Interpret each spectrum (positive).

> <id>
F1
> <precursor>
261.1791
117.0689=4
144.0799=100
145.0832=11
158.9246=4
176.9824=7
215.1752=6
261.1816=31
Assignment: Candidate ion formulas, none certain: C12H25N2O4+ (64% of fragment height). RT 87 s.

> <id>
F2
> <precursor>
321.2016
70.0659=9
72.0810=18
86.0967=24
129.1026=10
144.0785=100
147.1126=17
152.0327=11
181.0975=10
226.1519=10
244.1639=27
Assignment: Fragments with one fitting formula: 86.0967 C5H12N+, 72.0810 C4H10N+. Commonly read as 86.0967 (leucine or isoleucine immonium), though other structures fit. RT 89 s.

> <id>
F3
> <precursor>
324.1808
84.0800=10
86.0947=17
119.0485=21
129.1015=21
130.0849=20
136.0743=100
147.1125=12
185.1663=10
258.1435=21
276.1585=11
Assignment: Fragments with one fitting formula: 84.0800 C5H10N+. RT 149 s.

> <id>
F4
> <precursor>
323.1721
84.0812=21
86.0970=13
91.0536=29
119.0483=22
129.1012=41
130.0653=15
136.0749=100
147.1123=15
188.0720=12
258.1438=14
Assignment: Fragments with one fitting formula: 147.1123 C6H15N2O2+, 130.0653 C9H8N+, 91.0536 C7H7+, 84.0812 C5H10N+. Commonly read as 91.0536 (benzyl or tropylium), 84.0812 (lysine or pipecolate immonium), though other structures fit. RT 150 s.

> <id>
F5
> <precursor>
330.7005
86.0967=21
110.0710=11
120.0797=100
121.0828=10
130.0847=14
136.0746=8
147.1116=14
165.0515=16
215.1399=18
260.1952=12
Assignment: Fragments with one fitting formula: 120.0797 C8H10N+, 86.0967 C5H12N+. Commonly read as 120.0797 (phenylalanine immonium), 86.0967 (leucine or isoleucine immonium), though other structures fit. RT 153 s.

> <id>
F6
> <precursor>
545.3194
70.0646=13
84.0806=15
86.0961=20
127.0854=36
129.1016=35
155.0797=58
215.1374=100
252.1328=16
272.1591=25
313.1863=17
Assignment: Fragments with one fitting formula: 129.1016 C6H13N2O+, 86.0961 C5H12N+, 84.0806 C5H10N+, 70.0646 C4H8N+. Commonly read as 86.0961 (leucine or isoleucine immonium), 84.0806 (lysine or pipecolate immonium), though other structures fit. RT 190 s.

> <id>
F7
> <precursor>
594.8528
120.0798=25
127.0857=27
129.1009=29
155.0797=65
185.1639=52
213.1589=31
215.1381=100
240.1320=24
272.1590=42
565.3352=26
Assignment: Fragments with one fitting formula: 120.0798 C8H10N+. Commonly read as 120.0798 (phenylalanine immonium), though other structures fit. RT 194 s.

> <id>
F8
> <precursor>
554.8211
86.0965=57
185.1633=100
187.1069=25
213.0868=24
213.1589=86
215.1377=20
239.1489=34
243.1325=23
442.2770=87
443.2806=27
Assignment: Fragments with one fitting formula: 86.0965 C5H12N+. Commonly read as 86.0965 (leucine or isoleucine immonium), though other structures fit. RT 199 s.

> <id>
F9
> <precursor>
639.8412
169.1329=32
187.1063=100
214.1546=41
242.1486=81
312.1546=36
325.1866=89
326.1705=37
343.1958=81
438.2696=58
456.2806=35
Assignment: Fragments with one fitting formula: 169.1329 C9H17N2O+. RT 202 s.

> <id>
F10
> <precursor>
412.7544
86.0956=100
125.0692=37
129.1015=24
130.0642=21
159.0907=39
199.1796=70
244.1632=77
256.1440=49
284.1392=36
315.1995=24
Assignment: Fragments with one fitting formula: 159.0907 C10H11N2+, 130.0642 C9H8N+, 86.0956 C5H12N+. Commonly read as 159.0907 (tryptophan immonium), 130.0642 (indole methylene), 86.0956 (leucine or isoleucine immonium), though other structures fit. RT 209 s.

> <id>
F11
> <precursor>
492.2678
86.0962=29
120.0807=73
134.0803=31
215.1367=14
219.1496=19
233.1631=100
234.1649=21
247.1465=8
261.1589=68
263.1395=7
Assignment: Fragments with one fitting formula: 134.0803 C5H12NO3+, 120.0807 C8H10N+, 86.0962 C5H12N+. Commonly read as 120.0807 (phenylalanine immonium), 86.0962 (leucine or isoleucine immonium), though other structures fit. RT 216 s.

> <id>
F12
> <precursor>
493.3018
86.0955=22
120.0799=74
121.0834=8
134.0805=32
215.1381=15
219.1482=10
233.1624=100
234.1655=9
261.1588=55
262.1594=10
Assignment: Ion formula probably C25H41N4O6+. This ion alone may not settle the call. (p = 0.61). RT 217 s.
Fragment ions: 261.1588 C15H21N2O2+; 219.1482 C13H19N2O+; 215.1381 C10H19N2O3+; 134.0805 C5H12NO3+; 120.0799 C8H10N+; 86.0955 C5H12N+

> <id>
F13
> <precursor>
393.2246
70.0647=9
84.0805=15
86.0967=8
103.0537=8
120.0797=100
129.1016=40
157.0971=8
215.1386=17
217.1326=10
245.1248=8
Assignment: Fragments with one fitting formula: 129.1016 C6H13N2O+, 120.0797 C8H10N+, 103.0537 C8H7+, 86.0967 C5H12N+, 84.0805 C5H10N+, 70.0647 C4H8N+. Commonly read as 120.0797 (phenylalanine immonium), though other structures fit. RT 218 s.

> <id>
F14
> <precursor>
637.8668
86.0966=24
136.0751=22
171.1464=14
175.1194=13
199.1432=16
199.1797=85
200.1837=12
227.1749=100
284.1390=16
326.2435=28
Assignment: Fragments with one fitting formula: 136.0751 C8H10NO+, 86.0966 C5H12N+. Commonly read as 136.0751 (tyrosine immonium), 86.0966 (leucine or isoleucine immonium), though other structures fit. RT 234 s.

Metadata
Species: Acinonyx jubatus
Instrument: maXis
Preparation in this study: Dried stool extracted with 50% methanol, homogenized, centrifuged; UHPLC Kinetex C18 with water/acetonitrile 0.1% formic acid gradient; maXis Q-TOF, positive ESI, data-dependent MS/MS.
Sample metadata: material: feces; health: healthy
Project: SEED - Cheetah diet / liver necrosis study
Tags: cheetah, liver, diet, food, fecal
